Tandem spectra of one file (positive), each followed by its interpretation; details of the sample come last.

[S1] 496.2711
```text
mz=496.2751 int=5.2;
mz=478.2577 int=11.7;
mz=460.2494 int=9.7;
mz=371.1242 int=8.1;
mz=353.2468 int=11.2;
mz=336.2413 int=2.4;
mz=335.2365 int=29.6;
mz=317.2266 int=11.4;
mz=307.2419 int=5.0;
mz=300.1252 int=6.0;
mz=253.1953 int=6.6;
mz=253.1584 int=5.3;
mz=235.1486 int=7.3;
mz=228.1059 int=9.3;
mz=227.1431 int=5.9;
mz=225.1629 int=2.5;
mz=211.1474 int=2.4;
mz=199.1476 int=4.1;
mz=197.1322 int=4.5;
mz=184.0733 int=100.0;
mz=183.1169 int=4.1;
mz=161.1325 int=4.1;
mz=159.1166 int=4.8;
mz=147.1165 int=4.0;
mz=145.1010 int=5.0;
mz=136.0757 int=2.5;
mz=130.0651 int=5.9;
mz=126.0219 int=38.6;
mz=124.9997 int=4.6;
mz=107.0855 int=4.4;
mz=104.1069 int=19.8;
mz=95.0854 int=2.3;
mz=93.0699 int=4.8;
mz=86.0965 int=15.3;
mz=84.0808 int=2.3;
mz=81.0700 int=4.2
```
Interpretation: Ranked ion formulas (unconfirmed): C26H42NO6S+, score 0.67. Assuming C26H42NO6S+: peaks explained: 353.2468 C24H33O2+, 335.2365 C24H31O+, 317.2266 C24H29+, 126.0219 C2H8NO3S+, 104.1069 C5H14NO+, 86.0965 C5H12N+. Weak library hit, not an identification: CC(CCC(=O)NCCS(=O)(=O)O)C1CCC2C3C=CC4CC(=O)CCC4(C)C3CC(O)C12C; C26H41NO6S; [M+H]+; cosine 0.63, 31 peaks. RT 3.9 min.

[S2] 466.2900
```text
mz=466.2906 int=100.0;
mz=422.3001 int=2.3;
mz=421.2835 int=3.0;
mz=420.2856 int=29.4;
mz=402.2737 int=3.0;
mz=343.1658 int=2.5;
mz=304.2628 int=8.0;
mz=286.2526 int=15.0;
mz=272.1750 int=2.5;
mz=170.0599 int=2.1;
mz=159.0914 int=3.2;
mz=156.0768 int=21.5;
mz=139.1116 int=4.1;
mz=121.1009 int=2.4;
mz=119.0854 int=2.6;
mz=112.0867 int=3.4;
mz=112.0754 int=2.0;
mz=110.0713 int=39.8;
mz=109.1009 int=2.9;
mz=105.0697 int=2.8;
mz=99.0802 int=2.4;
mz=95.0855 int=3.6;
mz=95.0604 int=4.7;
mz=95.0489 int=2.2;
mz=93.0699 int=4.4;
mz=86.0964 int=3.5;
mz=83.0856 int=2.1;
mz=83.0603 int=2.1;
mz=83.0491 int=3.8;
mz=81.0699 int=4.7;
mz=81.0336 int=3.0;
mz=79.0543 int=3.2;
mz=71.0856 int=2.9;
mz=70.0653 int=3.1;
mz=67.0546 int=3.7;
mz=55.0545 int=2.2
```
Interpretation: Mass differences fit CH2O2 to 420.2856. Peaks explained: 420.2856 C23H38N3O4+, 156.0768 C6H10N3O2+, 110.0713 C5H8N3+. Best ion formula, uncertain: C24H40N3O6+. (p = 0.64). RT 3.9 min.

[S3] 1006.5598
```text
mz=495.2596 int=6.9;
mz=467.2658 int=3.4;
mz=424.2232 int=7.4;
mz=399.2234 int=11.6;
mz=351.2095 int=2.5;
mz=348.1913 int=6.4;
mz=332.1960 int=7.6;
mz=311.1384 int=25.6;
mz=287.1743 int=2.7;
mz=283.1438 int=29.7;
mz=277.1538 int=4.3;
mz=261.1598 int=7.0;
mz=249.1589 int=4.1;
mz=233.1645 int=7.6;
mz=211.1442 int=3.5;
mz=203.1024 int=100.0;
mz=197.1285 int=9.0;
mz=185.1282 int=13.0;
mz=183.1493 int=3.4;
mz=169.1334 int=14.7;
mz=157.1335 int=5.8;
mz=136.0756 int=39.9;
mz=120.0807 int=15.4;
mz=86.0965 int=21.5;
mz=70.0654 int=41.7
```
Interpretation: Fragments: 203.1024 C8H15N2O4+, 70.0654 C4H8N+. Best ion formula, uncertain: C51H76N9O12+. (p = 0.74). RT 3.9 min.

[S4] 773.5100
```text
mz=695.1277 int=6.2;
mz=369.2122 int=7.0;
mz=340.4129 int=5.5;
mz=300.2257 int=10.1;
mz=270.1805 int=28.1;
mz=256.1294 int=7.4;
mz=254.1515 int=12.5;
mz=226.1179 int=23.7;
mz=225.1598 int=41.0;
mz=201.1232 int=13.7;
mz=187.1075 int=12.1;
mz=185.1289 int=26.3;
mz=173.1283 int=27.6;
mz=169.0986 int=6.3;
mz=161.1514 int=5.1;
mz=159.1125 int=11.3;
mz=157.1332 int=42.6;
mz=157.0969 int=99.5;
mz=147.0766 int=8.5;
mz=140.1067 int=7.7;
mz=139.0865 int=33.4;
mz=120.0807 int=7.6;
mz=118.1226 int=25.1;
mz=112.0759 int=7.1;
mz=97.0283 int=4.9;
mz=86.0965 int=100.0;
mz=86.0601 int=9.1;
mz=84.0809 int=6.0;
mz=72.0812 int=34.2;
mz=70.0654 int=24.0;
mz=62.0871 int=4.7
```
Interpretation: Main product ions: 157.1332 C8H17N2O+, 157.0969 C7H13N2O2+, 86.0965 C5H12N+. Best ion formula, uncertain: C36H69N8O10+. (p = 0.68). RT 3.9 min.

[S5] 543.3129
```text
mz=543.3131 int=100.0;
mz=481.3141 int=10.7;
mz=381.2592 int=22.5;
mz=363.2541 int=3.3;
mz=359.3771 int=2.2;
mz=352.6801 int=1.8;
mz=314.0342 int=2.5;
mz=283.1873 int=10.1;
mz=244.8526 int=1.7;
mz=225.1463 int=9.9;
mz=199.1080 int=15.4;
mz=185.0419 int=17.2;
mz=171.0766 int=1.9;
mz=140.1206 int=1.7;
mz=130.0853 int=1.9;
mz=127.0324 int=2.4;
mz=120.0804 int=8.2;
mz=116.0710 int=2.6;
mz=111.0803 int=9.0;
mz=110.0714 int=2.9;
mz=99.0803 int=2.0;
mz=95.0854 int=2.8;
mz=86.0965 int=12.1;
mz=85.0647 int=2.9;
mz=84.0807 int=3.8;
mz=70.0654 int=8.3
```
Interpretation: Mass differences fit C6H10O5 to 381.2592. Small ions: 120.0804 C8H10N+, 111.0803 C7H11O+, 86.0965 C5H12N+, 84.0807 C5H10N+, 70.0654 C4H8N+. Commonly read as 120.0804 (phenylalanine immonium), 86.0965 (leucine or isoleucine immonium), 84.0807 (lysine or pipecolate immonium), though other structures fit. RT 3.9 min.

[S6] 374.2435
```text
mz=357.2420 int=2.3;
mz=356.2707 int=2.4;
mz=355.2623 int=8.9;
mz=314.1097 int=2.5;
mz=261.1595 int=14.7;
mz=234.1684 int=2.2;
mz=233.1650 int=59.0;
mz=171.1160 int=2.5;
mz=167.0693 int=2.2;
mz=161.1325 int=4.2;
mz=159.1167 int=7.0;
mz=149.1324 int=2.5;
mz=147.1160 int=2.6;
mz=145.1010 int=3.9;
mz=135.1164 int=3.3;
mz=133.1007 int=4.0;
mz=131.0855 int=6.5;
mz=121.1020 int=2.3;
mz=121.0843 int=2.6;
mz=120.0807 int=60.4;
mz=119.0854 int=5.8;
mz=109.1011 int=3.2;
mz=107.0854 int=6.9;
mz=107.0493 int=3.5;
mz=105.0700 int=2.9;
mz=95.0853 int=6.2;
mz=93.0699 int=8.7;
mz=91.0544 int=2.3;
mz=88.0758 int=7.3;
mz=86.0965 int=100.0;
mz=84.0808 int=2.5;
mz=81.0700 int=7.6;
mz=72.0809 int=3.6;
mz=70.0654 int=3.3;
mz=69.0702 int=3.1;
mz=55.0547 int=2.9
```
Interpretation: Best ion formula, uncertain: C21H32N3O3+. (p = 0.50). RT 3.9 min.

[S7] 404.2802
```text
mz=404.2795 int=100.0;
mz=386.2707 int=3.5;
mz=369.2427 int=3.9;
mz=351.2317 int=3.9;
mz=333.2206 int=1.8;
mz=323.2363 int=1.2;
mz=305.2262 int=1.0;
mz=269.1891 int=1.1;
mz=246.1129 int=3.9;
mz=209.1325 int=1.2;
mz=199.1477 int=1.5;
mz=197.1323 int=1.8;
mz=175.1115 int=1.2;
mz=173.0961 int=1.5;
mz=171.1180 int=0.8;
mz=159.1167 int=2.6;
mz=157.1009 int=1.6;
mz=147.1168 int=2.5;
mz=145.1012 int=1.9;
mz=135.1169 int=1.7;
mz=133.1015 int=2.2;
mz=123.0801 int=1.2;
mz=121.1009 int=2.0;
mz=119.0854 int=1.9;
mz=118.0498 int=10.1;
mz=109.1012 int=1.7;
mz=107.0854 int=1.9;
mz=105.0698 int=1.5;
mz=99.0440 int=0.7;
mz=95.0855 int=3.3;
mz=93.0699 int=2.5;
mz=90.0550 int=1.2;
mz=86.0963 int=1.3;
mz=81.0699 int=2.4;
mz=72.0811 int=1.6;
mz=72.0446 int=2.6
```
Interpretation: Mass differences fit H2O to 386.2707, H2O + NH3 to 369.2427. Best ion formula, uncertain: C24H38NO4+. Class: Steroids and steroid derivatives. A better scan would help confirm this. (p = 0.88). RT 3.9 min.

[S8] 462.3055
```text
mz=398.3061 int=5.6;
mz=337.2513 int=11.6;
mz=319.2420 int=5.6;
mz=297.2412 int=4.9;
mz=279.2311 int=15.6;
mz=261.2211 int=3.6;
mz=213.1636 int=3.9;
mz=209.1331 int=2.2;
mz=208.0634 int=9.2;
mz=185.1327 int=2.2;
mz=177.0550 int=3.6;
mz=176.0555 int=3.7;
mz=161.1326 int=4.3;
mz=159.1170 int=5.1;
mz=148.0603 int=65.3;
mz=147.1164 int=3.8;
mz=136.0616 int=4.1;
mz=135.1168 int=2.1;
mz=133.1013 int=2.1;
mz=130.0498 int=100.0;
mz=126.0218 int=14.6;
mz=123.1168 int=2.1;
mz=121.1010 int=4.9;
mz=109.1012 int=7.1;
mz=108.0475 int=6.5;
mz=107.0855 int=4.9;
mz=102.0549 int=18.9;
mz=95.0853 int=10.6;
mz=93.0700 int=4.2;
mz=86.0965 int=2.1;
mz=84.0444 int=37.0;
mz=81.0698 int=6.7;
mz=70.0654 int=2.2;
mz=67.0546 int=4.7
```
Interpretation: Fragments: 148.0603 C5H10NO4+, 130.0498 C5H8NO3+. Likely formula C23H43NO8 ([M+H]+, ion C23H44NO8+). (p = 0.79). RT 3.9 min.
Possible structures for C23H43NO8 [M+H]+ (probability): O=C(O)CCC(NC(=O)CCCCCCCC(O)C(O)CCCCCCCCO)C(=O)O (in silico), p=0.15 | something else, p=0.85

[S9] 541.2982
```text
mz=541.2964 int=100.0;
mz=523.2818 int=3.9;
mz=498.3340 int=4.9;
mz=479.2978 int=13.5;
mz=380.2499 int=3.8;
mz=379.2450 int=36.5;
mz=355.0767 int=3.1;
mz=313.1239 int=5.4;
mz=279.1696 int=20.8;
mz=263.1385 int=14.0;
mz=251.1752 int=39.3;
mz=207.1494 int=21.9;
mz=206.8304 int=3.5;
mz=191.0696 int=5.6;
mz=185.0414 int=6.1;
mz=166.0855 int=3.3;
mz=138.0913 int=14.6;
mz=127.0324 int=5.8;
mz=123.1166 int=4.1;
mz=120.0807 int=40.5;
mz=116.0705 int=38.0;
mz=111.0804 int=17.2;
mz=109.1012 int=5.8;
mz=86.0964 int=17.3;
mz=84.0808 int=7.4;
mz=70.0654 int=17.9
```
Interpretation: Mass differences fit C6H10O5 to 379.2450. Small ions: 120.0807 C8H10N+, 116.0705 C5H10NO2+, 111.0804 C7H11O+, 86.0964 C5H12N+, 70.0654 C4H8N+. Commonly read as 120.0807 (phenylalanine immonium), 86.0964 (leucine or isoleucine immonium), 70.0654 (proline immonium), though other structures fit. RT 3.9 min.

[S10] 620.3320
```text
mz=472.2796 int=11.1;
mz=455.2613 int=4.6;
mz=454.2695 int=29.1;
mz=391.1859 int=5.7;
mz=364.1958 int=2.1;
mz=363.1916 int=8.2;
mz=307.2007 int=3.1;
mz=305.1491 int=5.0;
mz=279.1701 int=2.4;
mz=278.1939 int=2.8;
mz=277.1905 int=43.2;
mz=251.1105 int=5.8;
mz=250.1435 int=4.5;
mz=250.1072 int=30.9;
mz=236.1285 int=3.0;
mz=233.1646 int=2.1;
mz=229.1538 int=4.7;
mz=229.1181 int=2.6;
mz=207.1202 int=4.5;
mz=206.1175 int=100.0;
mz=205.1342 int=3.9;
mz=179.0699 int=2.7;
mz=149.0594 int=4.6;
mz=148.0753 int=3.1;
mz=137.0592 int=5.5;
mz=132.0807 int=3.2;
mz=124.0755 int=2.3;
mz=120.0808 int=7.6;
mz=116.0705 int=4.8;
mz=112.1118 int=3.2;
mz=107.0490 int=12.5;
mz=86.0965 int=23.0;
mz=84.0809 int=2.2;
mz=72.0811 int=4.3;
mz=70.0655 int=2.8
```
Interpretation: Small ions: 120.0808 C8H10N+, 107.0490 C7H7O+, 86.0965 C5H12N+. Commonly read as 86.0965 (leucine or isoleucine immonium), though other structures fit. Ranked ion formulas (unconfirmed): C35H46N3O7+, score 0.16. RT 3.9 min.

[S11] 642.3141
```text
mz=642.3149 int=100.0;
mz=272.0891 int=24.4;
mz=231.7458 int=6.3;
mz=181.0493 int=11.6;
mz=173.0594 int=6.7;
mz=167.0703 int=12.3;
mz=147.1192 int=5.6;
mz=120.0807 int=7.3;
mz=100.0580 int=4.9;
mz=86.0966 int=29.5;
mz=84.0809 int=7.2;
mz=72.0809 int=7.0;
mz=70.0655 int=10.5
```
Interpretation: Small ions: 120.0807 C8H10N+, 86.0966 C5H12N+, 84.0809 C5H10N+, 72.0809 C4H10N+, 70.0655 C4H8N+. Commonly read as 120.0807 (phenylalanine immonium), 86.0966 (leucine or isoleucine immonium), 84.0809 (lysine or pipecolate immonium), though other structures fit. RT 3.9 min.

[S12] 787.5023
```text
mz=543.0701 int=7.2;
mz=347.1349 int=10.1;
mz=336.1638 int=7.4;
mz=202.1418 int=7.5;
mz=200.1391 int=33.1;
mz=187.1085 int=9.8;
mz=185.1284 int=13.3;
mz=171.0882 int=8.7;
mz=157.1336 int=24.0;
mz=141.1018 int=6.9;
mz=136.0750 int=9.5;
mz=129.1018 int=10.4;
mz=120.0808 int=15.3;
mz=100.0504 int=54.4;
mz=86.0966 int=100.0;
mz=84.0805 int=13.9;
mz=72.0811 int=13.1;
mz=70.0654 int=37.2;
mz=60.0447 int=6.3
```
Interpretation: Small ions: 157.1336 C8H17N2O+, 120.0808 C8H10N+, 100.0504 C3H6N3O+, 86.0966 C5H12N+, 70.0654 C4H8N+. Commonly read as 120.0808 (phenylalanine immonium), 86.0966 (leucine or isoleucine immonium), 70.0654 (proline immonium), though other structures fit. RT 3.9 min.

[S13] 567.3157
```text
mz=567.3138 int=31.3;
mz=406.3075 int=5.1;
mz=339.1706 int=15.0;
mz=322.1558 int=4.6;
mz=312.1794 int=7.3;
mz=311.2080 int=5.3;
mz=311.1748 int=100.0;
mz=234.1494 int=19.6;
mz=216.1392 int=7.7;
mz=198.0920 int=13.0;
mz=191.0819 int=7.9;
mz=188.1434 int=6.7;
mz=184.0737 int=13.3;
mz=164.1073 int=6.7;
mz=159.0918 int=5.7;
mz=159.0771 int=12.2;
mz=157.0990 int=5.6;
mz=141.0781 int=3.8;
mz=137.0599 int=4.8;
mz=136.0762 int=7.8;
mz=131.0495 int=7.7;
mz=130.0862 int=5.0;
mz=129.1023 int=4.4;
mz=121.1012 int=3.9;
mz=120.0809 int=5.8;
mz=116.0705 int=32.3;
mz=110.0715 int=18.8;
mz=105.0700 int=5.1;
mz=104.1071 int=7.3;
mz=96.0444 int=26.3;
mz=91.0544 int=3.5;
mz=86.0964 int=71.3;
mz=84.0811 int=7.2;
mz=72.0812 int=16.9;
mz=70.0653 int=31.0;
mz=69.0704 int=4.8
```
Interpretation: Best ion formula, uncertain: C29H44N4NaO6+. Another ion of the same compound would help confirm this. (p = 0.51). RT 3.9 min.

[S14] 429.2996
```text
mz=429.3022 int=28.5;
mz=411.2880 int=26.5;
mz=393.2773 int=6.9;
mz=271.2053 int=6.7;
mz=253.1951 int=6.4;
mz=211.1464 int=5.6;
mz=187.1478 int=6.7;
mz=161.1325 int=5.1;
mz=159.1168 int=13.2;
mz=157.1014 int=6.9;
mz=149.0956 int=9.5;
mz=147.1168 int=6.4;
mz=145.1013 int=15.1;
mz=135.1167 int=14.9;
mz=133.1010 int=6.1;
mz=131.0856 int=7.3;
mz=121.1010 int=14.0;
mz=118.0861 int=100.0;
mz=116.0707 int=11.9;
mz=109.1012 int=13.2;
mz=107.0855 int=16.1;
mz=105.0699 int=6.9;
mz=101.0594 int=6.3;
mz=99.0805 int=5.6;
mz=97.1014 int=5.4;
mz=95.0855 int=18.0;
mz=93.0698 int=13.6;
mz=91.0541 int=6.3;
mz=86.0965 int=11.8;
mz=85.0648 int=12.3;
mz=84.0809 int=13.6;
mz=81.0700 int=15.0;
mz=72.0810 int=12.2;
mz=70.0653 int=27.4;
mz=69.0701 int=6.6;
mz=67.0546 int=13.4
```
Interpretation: Small ions: 145.1013 C11H13+, 118.0861 C5H12NO2+, 107.0855 C8H11+, 95.0855 C7H11+, 70.0653 C4H8N+. Commonly read as 70.0653 (proline immonium), though other structures fit. RT 4.0 min.

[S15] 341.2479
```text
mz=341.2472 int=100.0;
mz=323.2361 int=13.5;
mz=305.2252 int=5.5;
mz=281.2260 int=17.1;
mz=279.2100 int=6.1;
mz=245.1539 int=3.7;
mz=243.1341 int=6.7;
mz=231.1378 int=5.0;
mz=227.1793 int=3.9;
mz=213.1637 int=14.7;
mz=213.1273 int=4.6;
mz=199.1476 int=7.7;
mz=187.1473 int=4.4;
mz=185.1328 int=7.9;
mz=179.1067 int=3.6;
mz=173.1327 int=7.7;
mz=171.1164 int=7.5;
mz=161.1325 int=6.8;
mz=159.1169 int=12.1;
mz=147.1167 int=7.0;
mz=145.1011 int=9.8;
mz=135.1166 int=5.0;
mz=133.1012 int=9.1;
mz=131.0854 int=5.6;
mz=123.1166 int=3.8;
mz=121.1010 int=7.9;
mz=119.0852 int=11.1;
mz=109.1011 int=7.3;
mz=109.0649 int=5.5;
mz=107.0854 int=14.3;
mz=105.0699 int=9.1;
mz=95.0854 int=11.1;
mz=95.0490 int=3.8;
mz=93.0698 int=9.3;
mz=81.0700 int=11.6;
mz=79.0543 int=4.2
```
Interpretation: Small ions: 159.1169 C12H15+, 119.0852 C9H11+, 107.0854 C8H11+, 95.0854 C7H11+, 81.0700 C6H9+. RT 4.0 min.

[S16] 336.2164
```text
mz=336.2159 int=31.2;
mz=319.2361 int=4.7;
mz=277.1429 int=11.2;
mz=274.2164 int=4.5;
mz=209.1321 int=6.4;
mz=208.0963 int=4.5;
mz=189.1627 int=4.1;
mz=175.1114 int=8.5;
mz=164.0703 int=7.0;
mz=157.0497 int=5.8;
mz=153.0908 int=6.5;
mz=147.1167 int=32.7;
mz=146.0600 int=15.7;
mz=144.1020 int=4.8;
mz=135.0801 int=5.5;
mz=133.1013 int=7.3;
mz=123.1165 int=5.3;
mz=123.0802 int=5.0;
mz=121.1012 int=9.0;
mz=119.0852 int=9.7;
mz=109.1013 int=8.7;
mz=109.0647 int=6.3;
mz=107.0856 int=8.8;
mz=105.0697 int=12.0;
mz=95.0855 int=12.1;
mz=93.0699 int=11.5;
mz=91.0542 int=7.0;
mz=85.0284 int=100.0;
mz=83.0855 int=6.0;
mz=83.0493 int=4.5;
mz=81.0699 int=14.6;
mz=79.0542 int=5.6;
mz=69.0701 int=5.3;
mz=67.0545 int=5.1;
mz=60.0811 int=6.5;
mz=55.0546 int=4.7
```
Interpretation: Mass differences fit C3H9N to 277.1429. Composition C19H30NO4+; not identified further. Class: Fatty Acyls. A better scan would help confirm this. (p = 0.98). RT 4.0 min.

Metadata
Species: Homo sapiens
Mass spectrometer: Q Exactive
Preparation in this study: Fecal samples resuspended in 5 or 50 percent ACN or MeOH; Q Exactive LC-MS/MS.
Extract: 50% acetonitrile
Material: feces
Title: Fecal characterization test dataset
